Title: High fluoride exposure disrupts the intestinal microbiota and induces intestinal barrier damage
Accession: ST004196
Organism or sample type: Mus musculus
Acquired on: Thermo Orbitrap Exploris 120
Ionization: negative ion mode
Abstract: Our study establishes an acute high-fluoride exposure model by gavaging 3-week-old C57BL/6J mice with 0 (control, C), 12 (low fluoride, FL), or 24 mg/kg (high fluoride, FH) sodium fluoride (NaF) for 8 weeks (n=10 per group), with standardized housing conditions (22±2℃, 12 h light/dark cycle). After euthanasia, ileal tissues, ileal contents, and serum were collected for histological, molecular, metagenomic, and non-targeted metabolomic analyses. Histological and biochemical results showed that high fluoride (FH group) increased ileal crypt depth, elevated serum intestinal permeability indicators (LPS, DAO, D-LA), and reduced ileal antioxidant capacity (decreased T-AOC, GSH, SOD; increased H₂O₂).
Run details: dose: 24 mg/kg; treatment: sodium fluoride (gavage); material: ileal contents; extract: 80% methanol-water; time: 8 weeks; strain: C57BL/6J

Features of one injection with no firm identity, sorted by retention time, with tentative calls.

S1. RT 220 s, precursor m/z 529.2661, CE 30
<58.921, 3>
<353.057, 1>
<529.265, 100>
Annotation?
Best ion formula, uncertain: C26H41O11-. Another ion of the same compound would help confirm this.

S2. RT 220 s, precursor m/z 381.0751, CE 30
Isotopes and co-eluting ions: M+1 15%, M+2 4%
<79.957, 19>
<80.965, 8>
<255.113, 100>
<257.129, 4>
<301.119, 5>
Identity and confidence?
Ranked ion formulas (unconfirmed): C16H17N2O7S- (score 0.88, explains 91%). The first would be C16H18N2O7S as [M-H]-. Assuming C16H17N2O7S-: assigned ions: 301.119 C16H17N2O4-, 257.129 C15H17N2O2-, 255.113 C15H15N2O2-, 80.965 HO3S-. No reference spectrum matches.

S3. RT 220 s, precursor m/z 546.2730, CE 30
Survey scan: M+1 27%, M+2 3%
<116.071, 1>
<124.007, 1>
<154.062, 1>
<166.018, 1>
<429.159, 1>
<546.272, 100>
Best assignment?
Best ion formula, uncertain: C26H44NO9S-. Another ion of the same compound would help confirm this.

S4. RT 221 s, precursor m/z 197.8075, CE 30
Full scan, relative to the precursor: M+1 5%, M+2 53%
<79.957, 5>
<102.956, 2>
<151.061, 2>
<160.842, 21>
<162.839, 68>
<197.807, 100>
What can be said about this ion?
Likely inorganic or metal-containing ion. This scan alone may not settle the call.

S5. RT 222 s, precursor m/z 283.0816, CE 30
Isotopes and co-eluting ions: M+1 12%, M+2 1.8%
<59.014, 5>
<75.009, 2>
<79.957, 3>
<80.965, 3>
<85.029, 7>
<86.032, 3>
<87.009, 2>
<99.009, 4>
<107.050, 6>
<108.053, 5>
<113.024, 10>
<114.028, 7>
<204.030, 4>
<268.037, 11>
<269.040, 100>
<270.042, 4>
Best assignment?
Best ion formula, uncertain: C13H15O7-. Much of the strong signal is not assigned to this ion.

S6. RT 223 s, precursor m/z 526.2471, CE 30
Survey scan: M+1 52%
<59.014, 2> (C2H3O2-)
<71.014, 1> (C3H3O2-)
<72.993, 3> (C2HO3-)
<85.030, 1> (C4H5O2-)
<89.024, 2> (C3H5O3-)
<101.024, 1> (C4H5O3-)
<103.004, 3> (C3H3O4-)
<113.024, 7> (C5H5O3-)
<114.028, 1>
<124.007, 2> (C2H6NO3S-)
<131.035, 2> (C5H7O4-)
<152.996, 5>
<175.025, 2> (C6H7O6-)
<193.035, 16> (C6H9O7-)
<194.038, 3>
<254.053, 1>
<270.049, 1>
<350.204, 1>
<351.054, 11>
<439.272, 1>
<447.126, 3>
<526.247, 100> (C26H40NO8S- precursor)
What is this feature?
Best ion formula, uncertain: C26H40NO8S-. The call may need more than this one scan.

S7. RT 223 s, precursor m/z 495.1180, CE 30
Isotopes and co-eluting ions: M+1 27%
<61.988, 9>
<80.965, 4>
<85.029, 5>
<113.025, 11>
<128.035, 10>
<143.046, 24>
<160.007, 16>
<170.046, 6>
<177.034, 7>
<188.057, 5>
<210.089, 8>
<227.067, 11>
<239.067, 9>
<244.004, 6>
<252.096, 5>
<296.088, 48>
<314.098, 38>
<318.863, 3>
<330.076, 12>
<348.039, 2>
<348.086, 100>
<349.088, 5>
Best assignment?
Ranked ion formulas (unconfirmed): C20H23N4O9S- (score 0.29, explains 97%). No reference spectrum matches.

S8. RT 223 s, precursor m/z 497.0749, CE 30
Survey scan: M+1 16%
<78.959, 6>
<80.965, 2>
<85.029, 3>
<96.960, 3>
<113.024, 12> (C5H5O3-)
<152.995, 13>
<171.006, 10>
<175.024, 7> (C6H7O6-)
<241.085, 3>
<321.043, 100> (C15H13O6S-)
<322.047, 3>
<405.167, 5>
<409.234, 3>
<417.118, 19> (C21H21O9- loss of SO3)
<433.183, 2>
<497.069, 2> (C21H21O12S- precursor)
Best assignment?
C21H21O12S-; most likely C21H22O12S as [M-H]-. No structure assigned.

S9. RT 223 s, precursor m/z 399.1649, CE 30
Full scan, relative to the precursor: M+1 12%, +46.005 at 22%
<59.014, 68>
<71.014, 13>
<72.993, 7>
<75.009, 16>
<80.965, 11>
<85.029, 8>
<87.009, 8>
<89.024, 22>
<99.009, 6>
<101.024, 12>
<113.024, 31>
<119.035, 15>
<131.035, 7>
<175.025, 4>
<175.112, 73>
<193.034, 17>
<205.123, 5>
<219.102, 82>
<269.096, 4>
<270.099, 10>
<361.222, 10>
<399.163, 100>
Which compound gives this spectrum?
Mass differences fit C6H12O6 to 219.102. Ranked ion formulas (unconfirmed): C19H27O9- (score 0.86, explains 81%). The first would be C19H28O9 as [M-H]-. Assuming C19H27O9-: main product ions: 219.102 C13H15O3-, 205.123 C13H17O2-, 193.034 C6H9O7-, 175.112 C12H15O-, 175.025 C6H7O6-, 131.035 C5H7O4-, 119.035 C4H7O4-, 113.024 C5H5O3-, 101.024 C4H5O3-, 99.009 C4H3O3-, 89.024 C3H5O3-, 87.009 C3H3O3-, 85.029 C4H5O2-, 75.009 C2H3O3-, 72.993 C2HO3-, 71.014 C3H3O2-, 59.014 C2H3O2-. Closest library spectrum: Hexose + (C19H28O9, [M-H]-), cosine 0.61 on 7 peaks; too weak to name it. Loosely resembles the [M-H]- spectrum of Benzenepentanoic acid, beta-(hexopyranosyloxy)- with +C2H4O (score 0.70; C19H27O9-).

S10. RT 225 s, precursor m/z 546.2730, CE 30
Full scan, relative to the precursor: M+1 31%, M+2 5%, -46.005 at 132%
<80.965, 1> (HO3S-)
<89.024, 1> (C3H5O3-)
<99.009, 1> (C4H3O3-)
<113.024, 1> (C5H5O3-)
<122.976, 2> (C2H3O4S-)
<149.045, 1> (C5H9O5-)
<154.062, 4>
<191.055, 1> (C7H11O6-)
<230.959, 1>
<232.960, 1>
<464.274, 1>
<546.273, 100> (C26H44NO9S- precursor)
Annotation?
Best ion formula, uncertain: C26H44NO9S-. Another ion of the same compound would help confirm this.

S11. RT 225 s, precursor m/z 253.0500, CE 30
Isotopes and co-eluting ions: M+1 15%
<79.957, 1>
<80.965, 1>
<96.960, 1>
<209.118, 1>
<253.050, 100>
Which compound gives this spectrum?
Likely inorganic or metal-containing ion.

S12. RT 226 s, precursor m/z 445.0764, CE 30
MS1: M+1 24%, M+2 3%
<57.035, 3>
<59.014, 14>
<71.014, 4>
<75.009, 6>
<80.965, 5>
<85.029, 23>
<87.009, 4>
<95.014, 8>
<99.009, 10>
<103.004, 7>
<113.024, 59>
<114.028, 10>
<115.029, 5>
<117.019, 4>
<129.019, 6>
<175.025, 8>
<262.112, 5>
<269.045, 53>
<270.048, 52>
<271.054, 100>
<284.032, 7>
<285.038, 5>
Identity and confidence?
The ion is C21H17O11-. Much of the strong signal is not assigned to this ion.

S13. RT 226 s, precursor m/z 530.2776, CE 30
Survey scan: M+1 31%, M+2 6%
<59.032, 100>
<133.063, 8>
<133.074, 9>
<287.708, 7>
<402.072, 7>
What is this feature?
Best ion formula, uncertain: C26H44NO8S-. This scan alone may not settle the call. Much of the strong signal is not assigned to this ion.

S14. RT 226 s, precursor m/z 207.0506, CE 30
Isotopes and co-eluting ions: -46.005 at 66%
<59.014, 9> (C2H3O2-)
<65.079, 4>
<73.029, 28> (C3H5O2-)
<79.957, 16>
<80.965, 100>
<89.025, 7> (C3H5O3-)
<101.025, 4> (C4H5O3-)
<101.941, 4>
<127.870, 9>
<131.036, 4>
<133.051, 11> (C5H9O4- loss of C2H2O3)
<145.931, 6>
<161.045, 81> (C6H9O5- loss of CH2O2)
<162.982, 6>
<168.015, 5>
<196.220, 4>
Annotation?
The ion is C7H11O7-.

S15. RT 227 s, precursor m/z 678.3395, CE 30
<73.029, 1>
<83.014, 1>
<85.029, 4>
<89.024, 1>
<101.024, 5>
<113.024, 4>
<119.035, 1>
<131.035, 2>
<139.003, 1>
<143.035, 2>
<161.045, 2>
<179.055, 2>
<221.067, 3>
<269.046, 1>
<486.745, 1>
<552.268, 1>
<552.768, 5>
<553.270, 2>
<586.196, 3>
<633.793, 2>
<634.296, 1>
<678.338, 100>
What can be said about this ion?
No formula scored well. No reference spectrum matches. The spectrum may be mixed.

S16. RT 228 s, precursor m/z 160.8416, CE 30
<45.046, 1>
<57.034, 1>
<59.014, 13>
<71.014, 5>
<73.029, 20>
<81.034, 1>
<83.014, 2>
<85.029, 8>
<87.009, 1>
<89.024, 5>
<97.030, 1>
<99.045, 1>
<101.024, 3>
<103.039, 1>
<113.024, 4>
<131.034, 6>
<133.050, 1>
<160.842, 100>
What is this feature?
No formula scored well. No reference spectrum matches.

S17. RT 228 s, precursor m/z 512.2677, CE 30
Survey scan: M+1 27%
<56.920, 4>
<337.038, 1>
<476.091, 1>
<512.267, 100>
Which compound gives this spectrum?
Best ion formula, uncertain: C26H42NO7S-. Another ion of the same compound would help confirm this.

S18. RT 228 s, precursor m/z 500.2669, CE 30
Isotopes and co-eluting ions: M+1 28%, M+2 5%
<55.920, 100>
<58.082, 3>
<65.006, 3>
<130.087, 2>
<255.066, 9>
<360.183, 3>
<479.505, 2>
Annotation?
Best ion formula, uncertain: C25H42NO7S-. This scan alone may not settle the call. Much of the strong signal is not assigned to this ion.

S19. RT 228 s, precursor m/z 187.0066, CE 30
<61.988, 1>
<79.957, 15>
<80.965, 5> (HO3S-)
<107.050, 44> (C7H7O- (piece *Oc1ccc(C)cc1))
<125.097, 5>
<141.868, 10>
<159.878, 1>
<187.007, 100> (C7H7O4S- precursor)
Best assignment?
Likely p-Cresol sulfate, Cc1ccc(OS(=O)(=O)O)cc1 (C7H8O4S, [M-H]-). Class: Organic sulfuric acids and derivatives.
Chance of each structure for C7H8O4S [M-H]-: p-Cresol sulfate, Cc1ccc(OS(=O)(=O)O)cc1 (0.72) | o-cresol sulfate, Cc1ccccc1OS(=O)(=O)O (0.05) | none of these (0.23)

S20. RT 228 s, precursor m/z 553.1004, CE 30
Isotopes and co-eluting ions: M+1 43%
<59.014, 5> (C2H3O2-)
<75.009, 2>
<80.965, 2>
<85.029, 8> (C4H5O2-)
<96.960, 5> (HO4S-)
<99.009, 4> (C4H3O3-)
<103.004, 4>
<113.024, 43> (C5H5O3-)
<117.019, 2>
<152.995, 5>
<175.024, 30> (C6H7O6-)
<225.098, 9> (C8H17O7-)
<254.982, 4>
<297.113, 42> (C18H17O4-)
<377.069, 83> (C18H17O7S-)
<377.130, 4>
<378.072, 3>
<455.133, 5> (C24H23O9- loss of H2O4S)
<471.271, 4>
<473.144, 100> (C24H25O10- loss of SO3)
<474.147, 3>
<507.329, 3>
Which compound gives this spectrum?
Best ion formula, uncertain: C24H25O13S-.

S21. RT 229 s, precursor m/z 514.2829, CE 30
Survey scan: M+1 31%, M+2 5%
<122.975, 100> (C2H3O4S-)
<129.075, 29>
<273.077, 18> (C15H13O5-)
<423.840, 18>
<436.137, 23>
Which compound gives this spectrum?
Best ion formula, uncertain: C26H44NO7S-. This scan alone may not settle the call.
Chance of each structure for C26H45NO7S [M-H]-: CC(CCC(=O)NCCS(=O)(=O)O)C1CCC2C3(O)CCC4CC(O)CCC4(C)C3CC(O)C12C (0.10) | taurohyocholic acid, CC(CCC(=O)NCCS(=O)(=O)O)C1CCC2C3C(O)C(O)C4CC(O)CCC4(C)C3CCC12C (0.04) | CC(CCC(=O)NCCS(=O)(=O)O)C1CCC2(O)C3C(O)CC4CC(O)CCC4(C)C3CCC12C (0.03) | none of these (0.83)

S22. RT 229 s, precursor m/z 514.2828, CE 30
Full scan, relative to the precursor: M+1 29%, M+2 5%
<80.965, 100> (HO3S-)
<110.996, 45> (C4HNO3-•)
<113.025, 50> (C5H5O3-)
<122.976, 79> (C2H3O4S-)
<193.035, 75> (C6H9O7-)
<326.401, 54>
Best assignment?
Best ion formula, uncertain: C26H44NO7S-. This scan alone may not settle the call.
Chance of each structure for C26H45NO7S [M-H]-: CC(CCC(=O)NCCS(=O)(=O)O)C1CCC2C3(O)CCC4CC(O)CCC4(C)C3CC(O)C12C (0.10) | taurohyocholic acid, CC(CCC(=O)NCCS(=O)(=O)O)C1CCC2C3C(O)C(O)C4CC(O)CCC4(C)C3CCC12C (0.04) | CC(CCC(=O)NCCS(=O)(=O)O)C1CCC2(O)C3C(O)CC4CC(O)CCC4(C)C3CCC12C (0.03) | none of these (0.83)
